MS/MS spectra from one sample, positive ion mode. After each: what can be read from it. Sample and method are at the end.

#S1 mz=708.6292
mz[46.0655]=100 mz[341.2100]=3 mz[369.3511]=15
Low-mass fragments fit 46.0655 C2H8N+. Ranked ion formulas (unconfirmed): C47H82NO3+, score 0.59. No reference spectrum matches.

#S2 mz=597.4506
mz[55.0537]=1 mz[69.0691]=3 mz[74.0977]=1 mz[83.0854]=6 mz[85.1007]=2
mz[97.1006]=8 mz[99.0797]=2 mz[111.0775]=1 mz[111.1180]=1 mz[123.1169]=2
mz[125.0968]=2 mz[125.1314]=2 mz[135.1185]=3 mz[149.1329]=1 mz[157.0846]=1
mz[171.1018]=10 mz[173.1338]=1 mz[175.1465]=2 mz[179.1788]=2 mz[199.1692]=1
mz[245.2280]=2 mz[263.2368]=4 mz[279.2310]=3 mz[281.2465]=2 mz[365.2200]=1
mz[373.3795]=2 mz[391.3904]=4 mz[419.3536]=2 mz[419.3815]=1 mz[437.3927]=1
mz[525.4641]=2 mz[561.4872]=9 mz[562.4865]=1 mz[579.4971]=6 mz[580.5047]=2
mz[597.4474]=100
Low-mass fragments fit 171.1018 C9H15O3+, 123.1169 C9H15+, 97.1006 C7H13+, 85.1007 C6H13+, 83.0854 C6H11+, 55.0537 C4H7+. No formula scored well. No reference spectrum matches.

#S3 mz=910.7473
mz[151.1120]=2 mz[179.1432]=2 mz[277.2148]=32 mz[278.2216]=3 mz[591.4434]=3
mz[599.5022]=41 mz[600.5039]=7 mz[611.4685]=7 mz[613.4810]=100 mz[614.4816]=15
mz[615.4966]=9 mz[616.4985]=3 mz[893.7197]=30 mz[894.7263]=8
Tentative composition C57H100NO7+.
Fragment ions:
599.5022 C39H67O4+
613.4810 C39H65O5+
615.4966 C39H67O5+
893.7197 C57H97O7+ loss of NH3

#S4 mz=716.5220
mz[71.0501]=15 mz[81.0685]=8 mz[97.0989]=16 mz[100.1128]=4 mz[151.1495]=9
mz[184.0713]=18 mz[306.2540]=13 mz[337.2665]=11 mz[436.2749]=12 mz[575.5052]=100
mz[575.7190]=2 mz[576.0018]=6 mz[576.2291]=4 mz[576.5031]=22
Composition C39H75NO8P+; not identified further.

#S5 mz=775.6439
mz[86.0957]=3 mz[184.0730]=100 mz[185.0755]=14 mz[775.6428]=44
[M+H]+ of PC O-36:1, C44H88NO7P. What was isolated is the M+1 isotope of that ion. Confidence 0.93.

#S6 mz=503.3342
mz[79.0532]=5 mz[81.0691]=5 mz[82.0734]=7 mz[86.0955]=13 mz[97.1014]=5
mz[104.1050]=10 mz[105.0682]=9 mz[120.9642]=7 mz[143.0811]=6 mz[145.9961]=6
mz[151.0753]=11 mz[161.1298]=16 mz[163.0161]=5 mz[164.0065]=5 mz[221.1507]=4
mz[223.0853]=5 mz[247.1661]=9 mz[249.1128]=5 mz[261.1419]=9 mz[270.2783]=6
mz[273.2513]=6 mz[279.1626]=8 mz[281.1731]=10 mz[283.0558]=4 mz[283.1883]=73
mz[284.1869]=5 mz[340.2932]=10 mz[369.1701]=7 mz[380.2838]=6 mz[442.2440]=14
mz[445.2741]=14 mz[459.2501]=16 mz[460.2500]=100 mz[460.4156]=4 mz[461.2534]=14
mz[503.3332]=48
Low-mass fragments fit 151.0753 C9H11O2+, 143.0811 C6H11N2O2+. No formula scored well. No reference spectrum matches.

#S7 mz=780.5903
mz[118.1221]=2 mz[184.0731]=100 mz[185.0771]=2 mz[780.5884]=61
Tentative composition C45H83NO7P+. Likely class: Glycerophospholipids. Confidence 0.88.
Fragment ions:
184.0731 C5H15NO4P+
780.5884 precursor

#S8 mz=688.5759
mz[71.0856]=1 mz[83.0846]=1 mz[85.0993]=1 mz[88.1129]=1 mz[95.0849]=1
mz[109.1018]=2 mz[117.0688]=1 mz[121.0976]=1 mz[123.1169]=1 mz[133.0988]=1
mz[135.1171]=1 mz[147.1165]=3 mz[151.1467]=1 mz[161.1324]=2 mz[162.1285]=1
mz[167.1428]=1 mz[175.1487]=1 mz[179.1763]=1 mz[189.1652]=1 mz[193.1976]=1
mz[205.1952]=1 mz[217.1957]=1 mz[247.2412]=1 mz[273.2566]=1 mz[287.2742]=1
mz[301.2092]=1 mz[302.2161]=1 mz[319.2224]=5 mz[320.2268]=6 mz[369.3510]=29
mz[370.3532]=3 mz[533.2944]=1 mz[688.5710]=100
Low-mass fragments fit 161.1324 C12H17+, 147.1165 C11H15+, 95.0849 C7H11+. No formula scored well. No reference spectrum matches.

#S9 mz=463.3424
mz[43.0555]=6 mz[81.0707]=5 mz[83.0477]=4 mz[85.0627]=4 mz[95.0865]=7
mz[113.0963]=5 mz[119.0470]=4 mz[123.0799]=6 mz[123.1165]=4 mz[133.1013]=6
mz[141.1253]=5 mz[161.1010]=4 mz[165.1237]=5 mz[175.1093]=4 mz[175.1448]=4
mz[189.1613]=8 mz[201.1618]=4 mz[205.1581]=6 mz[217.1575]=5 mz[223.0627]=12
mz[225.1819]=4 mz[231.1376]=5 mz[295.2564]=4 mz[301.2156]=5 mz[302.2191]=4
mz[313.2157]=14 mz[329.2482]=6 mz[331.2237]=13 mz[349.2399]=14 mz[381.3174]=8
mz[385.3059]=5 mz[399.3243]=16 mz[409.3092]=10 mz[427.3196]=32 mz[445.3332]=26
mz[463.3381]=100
Losses from the precursor: 2 H2O to 427.3196, 3 H2O to 409.3092, CH2O2 + H2O to 399.3243. Low-mass fragments fit 165.1237 C6H17N2O3+, 133.1013 C10H13+, 123.1165 C9H15+, 123.0799 C8H11O+, 113.0963 C7H13O+. No formula scored well. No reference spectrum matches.

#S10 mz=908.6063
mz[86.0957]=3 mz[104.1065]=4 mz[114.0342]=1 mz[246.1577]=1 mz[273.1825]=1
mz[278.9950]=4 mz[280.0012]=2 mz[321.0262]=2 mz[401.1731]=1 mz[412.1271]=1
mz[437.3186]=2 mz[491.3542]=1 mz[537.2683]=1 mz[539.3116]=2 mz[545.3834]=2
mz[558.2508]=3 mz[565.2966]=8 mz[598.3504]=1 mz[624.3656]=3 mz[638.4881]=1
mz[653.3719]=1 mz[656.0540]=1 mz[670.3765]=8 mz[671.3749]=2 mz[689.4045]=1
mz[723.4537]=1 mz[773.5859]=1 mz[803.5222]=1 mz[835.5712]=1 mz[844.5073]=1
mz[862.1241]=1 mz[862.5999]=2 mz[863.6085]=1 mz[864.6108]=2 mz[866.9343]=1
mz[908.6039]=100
Losses from the precursor: CH2O2 to 862.5999. Low-mass fragments fit 104.1065 C5H14NO+. Commonly read as 104.1065 (choline), though other structures fit. No formula scored well. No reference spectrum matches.

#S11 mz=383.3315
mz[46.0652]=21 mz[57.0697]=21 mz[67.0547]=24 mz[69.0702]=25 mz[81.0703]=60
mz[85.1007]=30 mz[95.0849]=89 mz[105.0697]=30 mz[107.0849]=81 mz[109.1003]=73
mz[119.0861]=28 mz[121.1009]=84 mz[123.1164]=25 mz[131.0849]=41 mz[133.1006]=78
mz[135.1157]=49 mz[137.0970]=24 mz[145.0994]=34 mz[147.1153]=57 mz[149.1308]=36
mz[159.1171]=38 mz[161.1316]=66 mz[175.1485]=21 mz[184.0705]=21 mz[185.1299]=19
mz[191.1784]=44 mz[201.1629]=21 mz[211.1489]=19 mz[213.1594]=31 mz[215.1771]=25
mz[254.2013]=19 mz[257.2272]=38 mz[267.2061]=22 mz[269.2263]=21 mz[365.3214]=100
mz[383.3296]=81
Composition C27H43O+; not identified further. Likely class: Steroids and steroid derivatives. Confidence 1.00.
Fragment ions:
57.0697 C4H9+
67.0547 C5H7+
69.0702 C5H9+
81.0703 C6H9+
85.1007 C6H13+
95.0849 C7H11+
105.0697 C8H9+
107.0849 C8H11+
109.1003 C8H13+
119.0861 C9H11+
121.1009 C9H13+
123.1164 C9H15+
131.0849 C10H11+
133.1006 C10H13+
135.1157 C10H15+
159.1171 C12H15+
161.1316 C12H17+
175.1485 C13H19+
191.1784 C14H23+
201.1629 C15H21+
269.2263 C20H29+
383.3296 precursor

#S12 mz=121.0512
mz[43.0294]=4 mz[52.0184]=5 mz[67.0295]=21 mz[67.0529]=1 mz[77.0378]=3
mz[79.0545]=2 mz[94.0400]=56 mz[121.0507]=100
[M+H]+ of C5H4N4, probably Purine, c1ncc2nc[nH]c2n1. Confidence 0.86.
Candidates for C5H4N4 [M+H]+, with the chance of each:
Purine, c1ncc2nc[nH]c2n1 (0.86)
something else (0.14)
Fragment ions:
52.0184 C3H2N+ loss of C2H3N3
67.0295 C3H3N2+ loss of C2H2N2
94.0400 C4H4N3+ loss of HCN
121.0507 precursor

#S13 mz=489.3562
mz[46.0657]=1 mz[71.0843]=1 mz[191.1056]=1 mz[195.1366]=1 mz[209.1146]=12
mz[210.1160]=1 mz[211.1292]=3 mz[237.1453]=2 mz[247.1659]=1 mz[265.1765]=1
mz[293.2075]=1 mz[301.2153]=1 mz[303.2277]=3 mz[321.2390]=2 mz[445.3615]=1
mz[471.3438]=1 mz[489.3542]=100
Tentative composition C28H50NaO5+. Another ion of the same compound would help confirm this. Confidence 0.73.
Fragment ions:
191.1056 C12H15O2+
209.1146 C10H18NaO3+
237.1453 C12H22NaO3+
247.1659 C14H24NaO2+
265.1765 C14H26NaO3+
293.2075 C16H30NaO3+
321.2390 C18H34NaO3+
471.3438 C28H48NaO4+ loss of H2O
489.3542 precursor

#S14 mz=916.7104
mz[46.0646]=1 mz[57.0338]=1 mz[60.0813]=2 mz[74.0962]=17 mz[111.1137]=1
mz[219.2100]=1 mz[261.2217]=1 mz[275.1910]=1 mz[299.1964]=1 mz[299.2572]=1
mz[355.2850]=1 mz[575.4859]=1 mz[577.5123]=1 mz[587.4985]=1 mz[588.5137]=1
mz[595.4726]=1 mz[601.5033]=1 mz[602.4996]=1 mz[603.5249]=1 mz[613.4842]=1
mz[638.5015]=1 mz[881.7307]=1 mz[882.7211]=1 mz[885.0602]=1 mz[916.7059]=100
Low-mass fragments fit 74.0962 C4H12N+, 57.0338 C3H5O+, 46.0646 C2H8N+. No formula scored well. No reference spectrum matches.

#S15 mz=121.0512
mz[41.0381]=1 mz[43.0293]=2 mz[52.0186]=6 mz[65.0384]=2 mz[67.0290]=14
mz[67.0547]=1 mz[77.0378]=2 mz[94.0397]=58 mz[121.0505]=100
[M+H]+ of C5H4N4, probably Purine, c1ncc2nc[nH]c2n1. Confidence 0.86.
Candidates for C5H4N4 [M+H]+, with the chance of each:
Purine, c1ncc2nc[nH]c2n1 (0.86)
something else (0.14)
Fragment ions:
52.0186 C3H2N+ loss of C2H3N3
67.0290 C3H3N2+ loss of C2H2N2
94.0397 C4H4N3+ loss of HCN
121.0505 precursor

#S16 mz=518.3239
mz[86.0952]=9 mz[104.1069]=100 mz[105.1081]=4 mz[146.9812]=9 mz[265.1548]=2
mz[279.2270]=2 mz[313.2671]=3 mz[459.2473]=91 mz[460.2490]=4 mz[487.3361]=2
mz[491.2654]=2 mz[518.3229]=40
Probably LPC 16:0, C24H50NO7P, as [M+Na]+. Confidence 0.72.
Fragment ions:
104.1069 C5H14NO+
146.9812 C2H5NaO4P+
459.2473 C21H41NaO7P+ loss of C3H9N
518.3229 precursor

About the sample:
Sample origin: Homo sapiens
Instrument: 6545 Q-TOF LC/MS
Dose: 25 uL injection
Project: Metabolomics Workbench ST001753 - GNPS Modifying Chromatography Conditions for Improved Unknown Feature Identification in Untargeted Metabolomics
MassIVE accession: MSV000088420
